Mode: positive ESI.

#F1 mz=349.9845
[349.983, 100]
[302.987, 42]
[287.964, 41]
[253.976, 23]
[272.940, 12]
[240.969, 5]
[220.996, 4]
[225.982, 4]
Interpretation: Reads as inorganic or metal-containing ion. RT = 12.1 min

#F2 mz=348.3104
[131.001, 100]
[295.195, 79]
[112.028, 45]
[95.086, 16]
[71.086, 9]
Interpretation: Ion formula C19H42NO4+; adduct and structure open. This scan alone may not settle the call. Some main peaks are unassigned, so the spectrum may be mixed. RT = 14.7 min

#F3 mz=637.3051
[637.305, 100] = C33H51O8P2+ precursor
[337.024, 92]
[393.086, 71] = C15H23O8P2+
[581.242, 33] = C29H43O8P2+ (loss of C4H8)
[525.180, 26] = C25H35O8P2+
[147.117, 25] = C11H15+
[239.046, 12]
[469.118, 12] = C21H27O8P2+
[83.049, 6] = C5H7O+
[295.109, 5]
[163.015, 5] = C5H8O4P+
Interpretation: Tentatively CC(C)(C)c1ccc(OP2(=O)OCC3(CO2)COP(=O)(Oc2ccc(C(C)(C)C)cc2C(C)(C)C)OC3)c(C(C)(C)C)c1 (C33H50O8P2, [M+H]+). RT = 15.9 min.
Chance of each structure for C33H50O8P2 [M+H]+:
0.63 CC(C)(C)c1ccc(OP2(=O)OCC3(CO2)COP(=O)(Oc2ccc(C(C)(C)C)cc2C(C)(C)C)OC3)c(C(C)(C)C)c1
0.37 something else

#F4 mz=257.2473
[257.248, 100] = C16H33O2+ precursor
[89.059, 18]
[103.075, 18] = C5H11O2+
[95.086, 9] = C7H11+
[117.091, 8] = C6H13O2+
[71.085, 8] = C5H11+
[125.097, 4] = C8H13O+
[153.128, 4]
Interpretation: [M+H]+ of C16H32O2; a weak lead is Ethyl myristate, CCCCCCCCCCCCCC(=O)OCC or something close to it. Likely class: Fatty Acyls. RT = 15.9 min.
Chance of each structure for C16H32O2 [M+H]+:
0.53 Ethyl myristate, CCCCCCCCCCCCCC(=O)OCC
0.17 Methyl pentadecanoate, CCCCCCCCCCCCCCC(=O)OC
0.05 Palmitic acid, CCCCCCCCCCCCCCCC(=O)O
0.25 something else

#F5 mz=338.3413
[338.342, 100] = C22H44NO+ precursor
[321.315, 18] = C22H41O+ (loss of NH3)
[83.086, 13] = C6H11+
[97.101, 11] = C7H13+
[95.086, 8] = C7H11+
[303.305, 8] = C22H39+ (loss of H2O + NH3)
[100.076, 6] = C5H10NO+
[69.070, 6] = C5H9+
[81.070, 6] = C6H9+
[114.092, 6] = C6H12NO+
[121.102, 5] = C9H13+
[135.117, 5] = C10H15+
[93.070, 5] = C7H9+
[111.117, 5] = C8H15+
Interpretation: C22H44NO+; most likely C22H43NO as [M+H]+. No structure assigned. RT = 17.9 min

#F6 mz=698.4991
[119.086, 100] = C9H11+
[681.472, 25] = C42H65O7+ (loss of NH3)
Interpretation: C42H68NO7+; most likely C42H64O7 as [M+NH4]+. No structure assigned. RT = 20.3 min.
Chance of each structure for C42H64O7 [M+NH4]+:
0.33 CCCCCCCCCCCCCCCCCC(=O)OCC(O)C1OC(c2ccc(C)c(C)c2)OC2COC(c3ccc(C)c(C)c3)OC21
0.67 something else

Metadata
Organism or sample type: Burkholderia cenocepacia
MS platform: impact II
Time: 48 h
Treatment: untreated control
Medium: LB
Extract: solid-phase extraction
Strain: J21315
Title: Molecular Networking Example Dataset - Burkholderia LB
Tags: Burkholderia, ornibactin
Repository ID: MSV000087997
